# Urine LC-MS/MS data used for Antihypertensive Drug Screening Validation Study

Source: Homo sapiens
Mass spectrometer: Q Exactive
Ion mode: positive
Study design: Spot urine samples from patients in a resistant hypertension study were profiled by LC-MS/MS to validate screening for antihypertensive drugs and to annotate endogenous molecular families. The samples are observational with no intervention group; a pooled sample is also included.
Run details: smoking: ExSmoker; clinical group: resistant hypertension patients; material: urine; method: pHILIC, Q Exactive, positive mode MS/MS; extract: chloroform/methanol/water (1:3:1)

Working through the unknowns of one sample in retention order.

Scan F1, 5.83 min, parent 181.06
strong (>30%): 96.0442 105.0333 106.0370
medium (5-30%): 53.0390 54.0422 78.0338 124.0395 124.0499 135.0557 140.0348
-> Low-mass fragments fit 124.0395 C6H6NO2+, 96.0442 C5H6NO+, 78.0338 C5H4N+, 53.0390 C4H5+.

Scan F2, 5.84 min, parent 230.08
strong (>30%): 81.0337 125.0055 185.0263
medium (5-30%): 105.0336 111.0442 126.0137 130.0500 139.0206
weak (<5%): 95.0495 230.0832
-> Low-mass fragments fit 130.0500 C5H8NO3+, 111.0442 C6H7O2+, 81.0337 C5H5O+.

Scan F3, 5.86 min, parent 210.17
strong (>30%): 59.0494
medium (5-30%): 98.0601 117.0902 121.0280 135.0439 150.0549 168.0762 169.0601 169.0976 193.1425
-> Unknown.

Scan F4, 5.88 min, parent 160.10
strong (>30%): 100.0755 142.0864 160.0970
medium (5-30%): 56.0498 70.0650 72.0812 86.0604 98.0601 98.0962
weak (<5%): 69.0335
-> Not annotated.

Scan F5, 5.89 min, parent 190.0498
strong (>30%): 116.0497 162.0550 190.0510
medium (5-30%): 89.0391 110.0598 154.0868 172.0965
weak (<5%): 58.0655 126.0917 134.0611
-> Low-mass fragments fit 116.0497 C8H6N+, 110.0598 C6H8NO+. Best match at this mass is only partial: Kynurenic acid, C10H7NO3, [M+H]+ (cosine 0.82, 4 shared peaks).

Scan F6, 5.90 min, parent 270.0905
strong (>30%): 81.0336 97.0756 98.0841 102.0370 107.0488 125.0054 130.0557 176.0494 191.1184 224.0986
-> Low-mass fragments fit 107.0488 C7H7O+, 97.0756 C5H9N2+, 81.0336 C5H5O+.

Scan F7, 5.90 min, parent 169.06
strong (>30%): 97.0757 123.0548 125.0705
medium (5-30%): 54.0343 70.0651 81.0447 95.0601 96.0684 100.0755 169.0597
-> Low-mass fragments fit 125.0705 C6H9N2O+, 100.0755 C5H10NO+, 97.0757 C5H9N2+, 95.0601 C5H7N2+, 81.0447 C4H5N2+, 70.0651 C4H8N+, 54.0343 C3H4N+.

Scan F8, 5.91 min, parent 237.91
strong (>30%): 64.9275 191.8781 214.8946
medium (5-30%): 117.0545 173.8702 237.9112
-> Likely inorganic or metal-containing ion. (p = 0.80)

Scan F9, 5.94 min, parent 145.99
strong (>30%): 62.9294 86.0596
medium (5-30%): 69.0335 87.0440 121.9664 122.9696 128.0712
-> Likely inorganic or metal-containing ion. A better scan would help confirm this. (p = 0.78)

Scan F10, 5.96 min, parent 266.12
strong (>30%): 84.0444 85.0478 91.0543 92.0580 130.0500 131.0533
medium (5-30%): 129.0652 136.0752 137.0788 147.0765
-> Low-mass fragments fit 136.0752 C8H10NO+, 91.0543 C7H7+, 84.0444 C4H6NO+. Possible markers: 91.0543 (benzyl or tropylium), 84.0444 (glutamate or glutamine fragment).

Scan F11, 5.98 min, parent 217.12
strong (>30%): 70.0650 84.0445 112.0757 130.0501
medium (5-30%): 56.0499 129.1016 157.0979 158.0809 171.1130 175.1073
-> Low-mass fragments fit 171.1130 C8H15N2O2+, 158.0809 C7H12NO3+, 130.0501 C5H8NO3+, 112.0757 C6H10NO+, 84.0445 C4H6NO+, 70.0650 C4H8N+, 56.0499 C3H6N+. Possible markers: 84.0445 (glutamate or glutamine fragment), 70.0650 (proline immonium).

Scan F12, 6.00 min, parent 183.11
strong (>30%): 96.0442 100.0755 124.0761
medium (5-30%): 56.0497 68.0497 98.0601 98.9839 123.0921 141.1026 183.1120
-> Low-mass fragments fit 141.1026 C7H13N2O+, 100.0755 C5H10NO+, 56.0497 C3H6N+.

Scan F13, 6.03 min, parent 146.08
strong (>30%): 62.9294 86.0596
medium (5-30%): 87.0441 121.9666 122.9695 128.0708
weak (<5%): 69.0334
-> Low-mass fragments fit 128.0708 C6H10NO2+, 87.0441 C4H7O2+, 86.0596 C4H8NO+.

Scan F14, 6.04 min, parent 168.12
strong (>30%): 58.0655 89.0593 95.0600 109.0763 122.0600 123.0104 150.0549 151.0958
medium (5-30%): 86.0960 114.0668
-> Unassigned.

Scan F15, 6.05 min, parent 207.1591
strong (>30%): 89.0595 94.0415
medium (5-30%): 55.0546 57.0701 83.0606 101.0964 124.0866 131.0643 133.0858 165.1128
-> Low-mass fragments fit 133.0858 C6H13O3+, 124.0866 C6H10N3+, 101.0964 C6H13O+, 89.0595 C4H9O2+, 83.0606 C4H7N2+, 57.0701 C4H9+. Possible markers: 133.0858 (polyethylene glycol unit), 89.0595 (polyethylene glycol unit).
